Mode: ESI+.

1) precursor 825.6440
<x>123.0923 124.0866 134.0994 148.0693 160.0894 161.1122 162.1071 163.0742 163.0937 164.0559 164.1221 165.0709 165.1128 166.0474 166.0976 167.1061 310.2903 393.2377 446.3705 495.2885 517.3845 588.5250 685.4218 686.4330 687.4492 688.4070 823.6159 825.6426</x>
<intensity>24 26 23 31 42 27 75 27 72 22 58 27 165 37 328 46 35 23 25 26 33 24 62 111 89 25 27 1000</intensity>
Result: Small ions: 124.0866 C6H10N3+, 123.0923 C7H11N2+. Observed at 611 s.

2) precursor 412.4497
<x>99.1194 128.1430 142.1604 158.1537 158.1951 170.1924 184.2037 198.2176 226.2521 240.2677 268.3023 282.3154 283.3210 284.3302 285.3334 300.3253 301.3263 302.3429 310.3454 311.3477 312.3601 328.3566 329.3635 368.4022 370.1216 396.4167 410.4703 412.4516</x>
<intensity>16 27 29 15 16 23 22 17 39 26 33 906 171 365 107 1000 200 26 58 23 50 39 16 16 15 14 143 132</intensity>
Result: Tentative composition C27H58NO+. (p = 0.74). Observed at 609 s.
Peak assignments: 282.3154: C19H40N+ | 284.3302: C19H42N+ | 300.3253: C19H42NO+ | 412.4516: precursor

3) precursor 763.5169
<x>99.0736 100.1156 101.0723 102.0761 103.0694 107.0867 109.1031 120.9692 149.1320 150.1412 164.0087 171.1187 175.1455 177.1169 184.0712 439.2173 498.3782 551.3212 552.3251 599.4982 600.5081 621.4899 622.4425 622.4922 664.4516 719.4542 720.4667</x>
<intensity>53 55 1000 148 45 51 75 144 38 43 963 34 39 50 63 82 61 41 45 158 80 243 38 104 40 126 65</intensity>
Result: Small ions: 107.0867 C8H11+, 101.0723 C4H9N2O+. Observed at 621 s.

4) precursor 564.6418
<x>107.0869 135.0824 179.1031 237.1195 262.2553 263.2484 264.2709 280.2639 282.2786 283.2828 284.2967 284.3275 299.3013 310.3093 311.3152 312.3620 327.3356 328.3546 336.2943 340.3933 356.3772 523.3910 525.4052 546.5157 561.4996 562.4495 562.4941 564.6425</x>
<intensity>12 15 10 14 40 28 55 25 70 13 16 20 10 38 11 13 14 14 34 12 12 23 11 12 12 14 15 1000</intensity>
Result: Tentative composition C39H82N+. This scan alone may not settle the call. Observed at 606 s.

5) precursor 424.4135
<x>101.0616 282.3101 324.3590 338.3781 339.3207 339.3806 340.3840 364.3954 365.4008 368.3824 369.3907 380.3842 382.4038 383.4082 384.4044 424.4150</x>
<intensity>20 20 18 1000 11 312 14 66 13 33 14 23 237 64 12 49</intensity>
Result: Tentative composition C27H54NO2+. This scan alone may not settle the call. (p = 0.70). Observed at 621 s.
Peak assignments: 338.3781: C23H48N+ loss of C4H6O2 | 364.3954: C25H50N+ loss of C2H4O2 | 382.4038: C25H52NO+ loss of C2H2O | 424.4150: precursor

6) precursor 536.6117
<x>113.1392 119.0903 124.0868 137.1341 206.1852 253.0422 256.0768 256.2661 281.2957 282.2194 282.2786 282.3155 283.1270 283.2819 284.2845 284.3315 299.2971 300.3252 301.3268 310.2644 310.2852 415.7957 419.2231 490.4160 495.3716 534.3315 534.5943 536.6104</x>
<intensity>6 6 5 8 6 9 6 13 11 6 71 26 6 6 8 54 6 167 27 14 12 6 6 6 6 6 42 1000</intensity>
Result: The ion is C37H78N+. This scan alone may not settle the call. Observed at 600 s.

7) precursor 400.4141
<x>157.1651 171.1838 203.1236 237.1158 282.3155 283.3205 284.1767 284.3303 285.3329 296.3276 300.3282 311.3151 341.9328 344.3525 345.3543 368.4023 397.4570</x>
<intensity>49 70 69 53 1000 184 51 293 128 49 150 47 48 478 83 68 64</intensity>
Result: Tentative composition C25H54NO2+. This scan alone may not settle the call. (p = 0.77). Observed at 622 s.
Peak assignments: 282.3155: C19H40N+ | 284.3303: C19H42N+ | 300.3282: C19H42NO+ | 344.3525: C21H46NO2+ loss of C4H8

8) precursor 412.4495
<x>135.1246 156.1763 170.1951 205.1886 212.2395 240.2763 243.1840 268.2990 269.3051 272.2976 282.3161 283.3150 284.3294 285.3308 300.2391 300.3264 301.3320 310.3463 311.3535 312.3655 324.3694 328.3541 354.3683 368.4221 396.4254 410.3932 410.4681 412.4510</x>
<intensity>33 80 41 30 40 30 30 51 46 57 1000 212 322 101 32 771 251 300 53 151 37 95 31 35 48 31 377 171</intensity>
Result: Tentative composition C27H58NO+. This scan alone may not settle the call. (p = 0.74). Observed at 604 s.
Peak assignments: 268.2990: C18H38N+ | 282.3161: C19H40N+ | 300.3264: C19H42NO+ | 310.3463: C21H44N+ | 412.4510: precursor

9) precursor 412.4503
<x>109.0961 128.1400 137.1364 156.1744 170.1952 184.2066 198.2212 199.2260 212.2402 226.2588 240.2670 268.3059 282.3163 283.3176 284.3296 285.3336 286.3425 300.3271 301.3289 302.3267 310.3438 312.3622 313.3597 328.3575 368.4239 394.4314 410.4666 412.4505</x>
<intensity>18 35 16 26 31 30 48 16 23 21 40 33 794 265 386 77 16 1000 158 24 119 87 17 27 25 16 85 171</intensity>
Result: Ion C27H58NO+, likely [M]+ of C27H58NO; structure open. Class: Organonitrogen compounds. This scan alone may not settle the call. (p = 0.85). Observed at 610 s.
Peak assignments: 198.2212: C13H28N+ | 282.3163: C19H40N+ | 300.3271: C19H42NO+ | 312.3622: C21H46N+ | 412.4505: precursor

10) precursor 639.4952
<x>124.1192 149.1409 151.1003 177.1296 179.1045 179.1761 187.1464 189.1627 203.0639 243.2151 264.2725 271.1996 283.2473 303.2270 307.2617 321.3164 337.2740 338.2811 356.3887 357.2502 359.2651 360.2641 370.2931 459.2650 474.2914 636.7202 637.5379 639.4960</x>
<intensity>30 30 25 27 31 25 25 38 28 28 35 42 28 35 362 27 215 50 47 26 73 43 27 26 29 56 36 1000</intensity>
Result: Tentative composition C41H67O5+. This scan alone may not settle the call. Observed at 604 s.

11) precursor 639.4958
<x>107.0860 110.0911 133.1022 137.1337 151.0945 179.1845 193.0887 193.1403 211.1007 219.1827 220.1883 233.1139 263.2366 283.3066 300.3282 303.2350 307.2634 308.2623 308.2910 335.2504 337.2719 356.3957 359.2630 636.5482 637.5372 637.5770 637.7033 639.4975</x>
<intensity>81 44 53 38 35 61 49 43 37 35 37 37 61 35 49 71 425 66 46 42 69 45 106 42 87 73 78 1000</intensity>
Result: Tentative composition C41H67O5+. This scan alone may not settle the call. Observed at 605 s.

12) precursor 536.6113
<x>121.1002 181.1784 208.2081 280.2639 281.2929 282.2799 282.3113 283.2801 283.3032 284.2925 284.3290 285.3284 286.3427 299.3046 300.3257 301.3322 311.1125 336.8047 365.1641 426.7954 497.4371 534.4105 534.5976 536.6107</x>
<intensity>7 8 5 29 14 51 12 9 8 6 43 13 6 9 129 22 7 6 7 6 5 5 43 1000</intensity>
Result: The ion is C37H78N+. This scan alone may not settle the call. Observed at 603 s.

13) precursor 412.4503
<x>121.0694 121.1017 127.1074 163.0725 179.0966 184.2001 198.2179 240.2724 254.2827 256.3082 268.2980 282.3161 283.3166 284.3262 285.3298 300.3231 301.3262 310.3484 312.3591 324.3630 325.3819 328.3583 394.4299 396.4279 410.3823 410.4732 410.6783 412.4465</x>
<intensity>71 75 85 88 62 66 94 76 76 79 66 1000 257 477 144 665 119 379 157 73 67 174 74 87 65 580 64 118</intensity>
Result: Tentative composition C27H58NO+. This scan alone may not settle the call. Observed at 601 s.

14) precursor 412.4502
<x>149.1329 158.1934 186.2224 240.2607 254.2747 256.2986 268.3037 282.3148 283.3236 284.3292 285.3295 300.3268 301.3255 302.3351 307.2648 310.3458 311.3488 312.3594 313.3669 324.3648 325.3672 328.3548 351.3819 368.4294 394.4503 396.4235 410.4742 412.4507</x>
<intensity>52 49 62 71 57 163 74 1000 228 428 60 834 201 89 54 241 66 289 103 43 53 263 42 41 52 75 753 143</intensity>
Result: Tentative composition C27H58NO+. This scan alone may not settle the call. (p = 0.76). Observed at 603 s.
Peak assignments: 186.2224: C12H28N+ | 282.3148: C19H40N+ | 300.3268: C19H42NO+ | 310.3458: C21H44N+ | 324.3648: C22H46N+ loss of C5H12O | 396.4235: C26H54NO+ loss of CH4 | 412.4507: precursor

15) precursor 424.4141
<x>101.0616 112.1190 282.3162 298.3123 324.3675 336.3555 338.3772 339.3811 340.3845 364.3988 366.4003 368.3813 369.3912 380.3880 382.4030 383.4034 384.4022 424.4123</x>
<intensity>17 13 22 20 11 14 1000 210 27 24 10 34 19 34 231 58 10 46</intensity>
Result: Tentative composition C27H54NO2+. (p = 0.76). Observed at 619 s.
Peak assignments: 338.3772: C23H48N+ loss of C4H6O2 | 382.4030: C25H52NO+ loss of C2H2O | 424.4123: precursor

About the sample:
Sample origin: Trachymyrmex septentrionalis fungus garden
Mass spectrometer: maXis
This injection: material: ant trash material; extract: dichloromethane:methanol 2:1; method: C18 reversed phase, ESI positive, maXis Q-TOF
Dataset: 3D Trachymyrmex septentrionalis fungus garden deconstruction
